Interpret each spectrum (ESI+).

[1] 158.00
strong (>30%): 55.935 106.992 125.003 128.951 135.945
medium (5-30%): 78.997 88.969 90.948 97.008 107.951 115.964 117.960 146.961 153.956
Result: Likely inorganic or metal-containing ion. tR 3.6 min.

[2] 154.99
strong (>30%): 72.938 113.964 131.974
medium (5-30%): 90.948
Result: Likely inorganic or metal-containing ion. tR 3.8 min.

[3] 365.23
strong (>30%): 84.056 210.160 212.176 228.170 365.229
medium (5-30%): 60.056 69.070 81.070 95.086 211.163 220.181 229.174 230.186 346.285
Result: By mass alone: 95.086 C7H11+, 84.056 C3H6N3+, 81.070 C6H9+, 69.070 C5H9+. tR 3.7 min.

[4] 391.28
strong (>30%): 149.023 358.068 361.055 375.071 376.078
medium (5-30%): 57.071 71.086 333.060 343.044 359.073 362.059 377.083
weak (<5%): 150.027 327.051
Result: By mass alone: 71.086 C5H11+, 57.071 C4H9+. tR 3.8 min.

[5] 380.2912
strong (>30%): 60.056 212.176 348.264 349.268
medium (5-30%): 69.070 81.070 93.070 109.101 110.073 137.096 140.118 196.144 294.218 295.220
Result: By mass alone: 140.118 C7H14N3+, 109.101 C8H13+, 93.070 C7H9+, 81.070 C6H9+, 69.070 C5H9+. tR 3.7 min.

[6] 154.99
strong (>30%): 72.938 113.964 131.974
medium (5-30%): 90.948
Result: Likely inorganic or metal-containing ion. tR 3.7 min.

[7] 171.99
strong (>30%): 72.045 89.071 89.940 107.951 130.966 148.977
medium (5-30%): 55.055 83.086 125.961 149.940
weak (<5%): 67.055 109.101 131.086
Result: Likely inorganic or metal-containing ion. tR 3.6 min.

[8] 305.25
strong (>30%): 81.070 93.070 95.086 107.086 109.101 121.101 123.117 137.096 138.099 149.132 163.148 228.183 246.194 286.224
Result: By mass alone: 95.086 C7H11+, 93.070 C7H9+, 81.070 C6H9+. tR 3.7 min.

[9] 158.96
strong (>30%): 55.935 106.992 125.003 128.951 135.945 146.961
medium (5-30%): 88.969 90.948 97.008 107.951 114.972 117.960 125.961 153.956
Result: Likely inorganic or metal-containing ion. tR 3.7 min.

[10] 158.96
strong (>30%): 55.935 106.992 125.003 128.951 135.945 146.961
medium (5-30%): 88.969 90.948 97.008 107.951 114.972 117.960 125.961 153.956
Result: Likely inorganic or metal-containing ion. tR 3.6 min.

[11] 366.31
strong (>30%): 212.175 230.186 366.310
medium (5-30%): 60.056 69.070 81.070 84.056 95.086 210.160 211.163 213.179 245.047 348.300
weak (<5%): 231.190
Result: By mass alone: 95.086 C7H11+, 84.056 C3H6N3+, 81.070 C6H9+, 69.070 C5H9+. tR 3.7 min.

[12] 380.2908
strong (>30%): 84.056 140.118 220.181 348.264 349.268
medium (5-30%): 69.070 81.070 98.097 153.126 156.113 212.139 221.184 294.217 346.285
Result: By mass alone: 156.113 C7H14N3O+, 140.118 C7H14N3+, 98.097 C6H12N+, 81.070 C6H9+, 69.070 C5H9+. tR 3.8 min.

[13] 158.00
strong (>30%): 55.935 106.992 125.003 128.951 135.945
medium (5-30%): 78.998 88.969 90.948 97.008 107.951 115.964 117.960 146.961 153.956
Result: Likely inorganic or metal-containing ion. tR 3.7 min.

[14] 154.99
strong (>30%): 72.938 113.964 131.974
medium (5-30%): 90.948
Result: Likely inorganic or metal-containing ion. tR 3.7 min.

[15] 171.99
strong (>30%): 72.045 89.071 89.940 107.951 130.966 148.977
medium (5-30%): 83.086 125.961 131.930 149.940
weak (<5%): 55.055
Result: Likely inorganic or metal-containing ion. tR 3.7 min.

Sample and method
Sample origin: Euphorbiaceae
Acquired on: Q-Exactive Plus
Preparation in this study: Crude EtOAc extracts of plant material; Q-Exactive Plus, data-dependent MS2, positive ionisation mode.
Setting: New Caledonia
Extract: ethyl acetate
Material: plant crude extract
Method: Q-Exactive Plus, ddMS2, positive mode
Data set: New Caledonian Euphorbiaceae part1
Accession: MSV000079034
